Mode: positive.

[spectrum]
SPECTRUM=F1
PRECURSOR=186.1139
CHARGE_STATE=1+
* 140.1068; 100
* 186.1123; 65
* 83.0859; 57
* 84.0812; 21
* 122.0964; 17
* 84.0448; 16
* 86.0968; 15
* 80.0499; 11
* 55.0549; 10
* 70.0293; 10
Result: Fragments with one fitting formula: 122.0964 C8H12N+, 86.0968 C5H12N+, 84.0812 C5H10N+, 84.0448 C4H6NO+, 83.0859 C6H11+, 80.0499 C5H6N+, 70.0293 C3H4NO+, 55.0549 C4H7+. Often a marker: 84.0812 (lysine or pipecolate immonium), 84.0448 (glutamate or glutamine fragment); isomers are possible. RT = 2.3 min

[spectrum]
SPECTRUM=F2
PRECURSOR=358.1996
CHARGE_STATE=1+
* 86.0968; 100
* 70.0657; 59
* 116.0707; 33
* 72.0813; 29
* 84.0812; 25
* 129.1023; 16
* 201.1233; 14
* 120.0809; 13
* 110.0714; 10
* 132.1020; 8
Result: Fragments with one fitting formula: 120.0809 C8H10N+, 116.0707 C5H10NO2+, 86.0968 C5H12N+, 84.0812 C5H10N+, 72.0813 C4H10N+, 70.0657 C4H8N+. Often a marker: 84.0812 (lysine or pipecolate immonium), 70.0657 (proline immonium); isomers are possible. RT = 2.3 min

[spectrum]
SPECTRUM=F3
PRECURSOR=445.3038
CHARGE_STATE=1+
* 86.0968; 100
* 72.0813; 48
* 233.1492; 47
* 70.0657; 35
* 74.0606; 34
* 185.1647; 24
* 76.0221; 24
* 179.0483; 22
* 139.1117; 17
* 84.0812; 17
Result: Ion C21H41N4O6+, likely [M+H]+ of C21H40N4O6; structure open. A better scan would help confirm this. Confidence 0.86. RT = 2.3 min.
Peak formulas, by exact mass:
- 70.0657: C4H8N+
- 72.0813: C4H10N+
- 74.0606: C3H8NO+
- 84.0812: C5H10N+
- 86.0968: C5H12N+
- 139.1117: C9H15O+
- 185.1647: C10H21N2O+
- 233.1492: C10H21N2O4+

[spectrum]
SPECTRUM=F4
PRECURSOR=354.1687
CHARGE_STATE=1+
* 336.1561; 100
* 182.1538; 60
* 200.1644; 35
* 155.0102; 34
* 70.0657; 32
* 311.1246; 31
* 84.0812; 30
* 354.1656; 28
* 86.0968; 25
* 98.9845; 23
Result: Tentative formulas, best first: C14H29NO7P+ (score 0.45, explains 92%). Fragments with one fitting formula: 86.0968 C5H12N+, 84.0812 C5H10N+, 70.0657 C4H8N+. Often a marker: 84.0812 (lysine or pipecolate immonium), 70.0657 (proline immonium); isomers are possible. RT = 2.4 min

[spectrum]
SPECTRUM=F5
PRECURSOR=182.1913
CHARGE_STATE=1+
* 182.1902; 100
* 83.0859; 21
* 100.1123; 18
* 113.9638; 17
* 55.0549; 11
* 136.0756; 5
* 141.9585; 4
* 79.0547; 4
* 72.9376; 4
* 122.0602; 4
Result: Best ion formula, uncertain: C12H24N+. RT = 2.4 min

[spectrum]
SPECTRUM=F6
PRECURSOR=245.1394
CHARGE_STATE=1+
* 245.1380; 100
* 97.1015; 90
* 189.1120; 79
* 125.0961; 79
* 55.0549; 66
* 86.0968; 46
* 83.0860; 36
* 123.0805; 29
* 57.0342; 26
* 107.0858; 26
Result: Neutral losses: C6H10O5 to 83.0860. Fragments with one fitting formula: 107.0858 C8H11+, 97.1015 C7H13+, 86.0968 C5H12N+, 83.0860 C6H11+, 57.0342 C3H5O+, 55.0549 C4H7+. Often a marker: 86.0968 (leucine or isoleucine immonium); isomers are possible. RT = 2.4 min

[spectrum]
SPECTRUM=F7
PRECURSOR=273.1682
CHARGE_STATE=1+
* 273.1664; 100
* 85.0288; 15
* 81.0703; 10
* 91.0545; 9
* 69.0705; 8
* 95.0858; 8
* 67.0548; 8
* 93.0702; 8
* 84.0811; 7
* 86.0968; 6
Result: Fragments with one fitting formula: 95.0858 C7H11+, 93.0702 C7H9+, 91.0545 C7H7+, 86.0968 C5H12N+, 85.0288 C4H5O2+, 84.0811 C5H10N+, 81.0703 C6H9+, 69.0705 C5H9+, 67.0548 C5H7+. Often a marker: 91.0545 (benzyl or tropylium), 86.0968 (leucine or isoleucine immonium), 84.0811 (lysine or pipecolate immonium); isomers are possible. RT = 2.4 min

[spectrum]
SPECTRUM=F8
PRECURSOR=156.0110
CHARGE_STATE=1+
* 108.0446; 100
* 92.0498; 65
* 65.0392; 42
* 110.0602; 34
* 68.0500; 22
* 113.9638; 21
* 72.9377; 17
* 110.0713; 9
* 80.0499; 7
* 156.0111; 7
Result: [M+H-H2O]+ of C6H7NO3S, probably Sulfanilic acid, Nc1ccc(S(=O)(=O)O)cc1. Confidence 0.78. RT = 2.4 min.
Peak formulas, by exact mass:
- 65.0392: C5H5+ (CHNO2S lost)
- 68.0500: C4H6N+ (C2O2S lost)
- 80.0499: C5H6N+ (CO2S lost)
- 92.0498: C6H6N+ from *c1ccc(N)cc1
- 108.0446: C6H6NO+ (OS lost)
- 113.9638: C3NO2S+ (C3H6 lost)
- 156.0111: C6H6NO2S+ precursor
Candidates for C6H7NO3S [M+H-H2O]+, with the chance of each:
- Sulfanilic acid, Nc1ccc(S(=O)(=O)O)cc1 78%
- 6-iminocyclohexa-1,4-diene-1-sulfonic acid, N=C1C=CCC=C1S(=O)(=O)O 7%
- 1H-azepine-3-sulfonic acid, O=S(=O)(O)C1=CNC=CC=C1 4%
- something else 11%

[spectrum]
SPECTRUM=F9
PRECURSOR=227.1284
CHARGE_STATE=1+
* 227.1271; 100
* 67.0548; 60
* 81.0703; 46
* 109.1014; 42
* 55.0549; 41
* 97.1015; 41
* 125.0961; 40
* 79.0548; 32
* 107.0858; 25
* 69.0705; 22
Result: Tentative formulas, best first: C13H15N4+ (score 0.15, explains 75%). Neutral losses: C6H10O4 to 81.0703. Fragments with one fitting formula: 109.1014 C8H13+, 107.0858 C8H11+, 97.1015 C7H13+, 81.0703 C6H9+, 79.0548 C6H7+, 69.0705 C5H9+, 67.0548 C5H7+, 55.0549 C4H7+. RT = 2.4 min

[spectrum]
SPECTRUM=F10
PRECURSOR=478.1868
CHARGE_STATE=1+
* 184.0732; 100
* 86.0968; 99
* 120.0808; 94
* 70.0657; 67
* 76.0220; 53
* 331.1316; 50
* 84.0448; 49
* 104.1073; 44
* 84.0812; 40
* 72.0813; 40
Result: Fragments with one fitting formula: 120.0808 C8H10N+, 104.1073 C5H14NO+, 86.0968 C5H12N+, 84.0812 C5H10N+, 84.0448 C4H6NO+, 72.0813 C4H10N+, 70.0657 C4H8N+. Often a marker: 120.0808 (phenylalanine immonium), 104.1073 (choline), 84.0812 (lysine or pipecolate immonium); isomers are possible. RT = 2.4 min

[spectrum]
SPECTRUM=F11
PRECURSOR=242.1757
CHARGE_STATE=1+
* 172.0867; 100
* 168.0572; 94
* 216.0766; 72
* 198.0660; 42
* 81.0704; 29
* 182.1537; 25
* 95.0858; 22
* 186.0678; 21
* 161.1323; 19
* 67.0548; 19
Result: Best ion formula, uncertain: C13H24NO3+. A better scan would help confirm this. Some main peaks are unassigned, so the spectrum may be mixed. RT = 2.4 min

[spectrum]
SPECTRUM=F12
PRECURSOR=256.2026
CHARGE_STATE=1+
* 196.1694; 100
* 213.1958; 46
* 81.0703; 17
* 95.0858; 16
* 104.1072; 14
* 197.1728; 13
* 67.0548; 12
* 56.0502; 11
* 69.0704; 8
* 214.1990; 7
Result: Tentative formulas, best first: C13H26N3O2+ (score 0.76, explains 91%). If right, neutral C13H25N3O2, [M+H]+. Under C13H26N3O2+: peaks explained: 213.1958 C12H25N2O+, 196.1694 C12H22NO+, 104.1072 C5H14NO+, 95.0858 C7H11+, 81.0703 C6H9+, 69.0704 C5H9+, 67.0548 C5H7+, 56.0502 C3H6N+. RT = 2.4 min

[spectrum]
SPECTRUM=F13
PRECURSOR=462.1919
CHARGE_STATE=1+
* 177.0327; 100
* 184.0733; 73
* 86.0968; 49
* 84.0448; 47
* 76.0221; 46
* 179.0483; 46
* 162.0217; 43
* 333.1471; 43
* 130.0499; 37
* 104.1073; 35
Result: Tentative formulas, best first: C19H32N3O8S+ (score 0.12, explains 96%). Fragments with one fitting formula: 130.0499 C5H8NO3+, 104.1073 C5H14NO+, 86.0968 C5H12N+, 84.0448 C4H6NO+. Often a marker: 104.1073 (choline), 84.0448 (glutamate or glutamine fragment); isomers are possible. RT = 2.4 min

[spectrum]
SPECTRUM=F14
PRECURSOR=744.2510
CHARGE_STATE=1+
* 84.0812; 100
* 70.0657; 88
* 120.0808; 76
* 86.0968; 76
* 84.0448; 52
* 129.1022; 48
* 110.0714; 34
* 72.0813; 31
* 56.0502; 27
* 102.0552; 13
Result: Fragments with one fitting formula: 120.0808 C8H10N+, 102.0552 C4H8NO2+, 86.0968 C5H12N+, 84.0812 C5H10N+, 84.0448 C4H6NO+, 72.0813 C4H10N+, 70.0657 C4H8N+, 56.0502 C3H6N+. Often a marker: 120.0808 (phenylalanine immonium), 86.0968 (leucine or isoleucine immonium), 84.0812 (lysine or pipecolate immonium); isomers are possible. RT = 2.4 min

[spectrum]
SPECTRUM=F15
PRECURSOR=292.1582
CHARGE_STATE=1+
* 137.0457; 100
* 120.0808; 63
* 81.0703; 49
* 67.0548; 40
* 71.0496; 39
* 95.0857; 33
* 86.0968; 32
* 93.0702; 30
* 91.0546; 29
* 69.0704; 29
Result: Fragments with one fitting formula: 120.0808 C8H10N+, 95.0857 C7H11+, 93.0702 C7H9+, 91.0546 C7H7+, 86.0968 C5H12N+, 81.0703 C6H9+, 71.0496 C4H7O+, 69.0704 C5H9+, 67.0548 C5H7+. Often a marker: 120.0808 (phenylalanine immonium), 91.0546 (benzyl or tropylium), 86.0968 (leucine or isoleucine immonium); isomers are possible. RT = 2.4 min

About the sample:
Source: Mus musculus
Instrument: Q Exactive Plus
This injection: treatment: infected, carnitine; time: 17 days after infection; strain: C3H/HeJ; material: oesophagus; method: C8 column, positive mode, Q Exactive Plus; health: acute Chagas disease
Title: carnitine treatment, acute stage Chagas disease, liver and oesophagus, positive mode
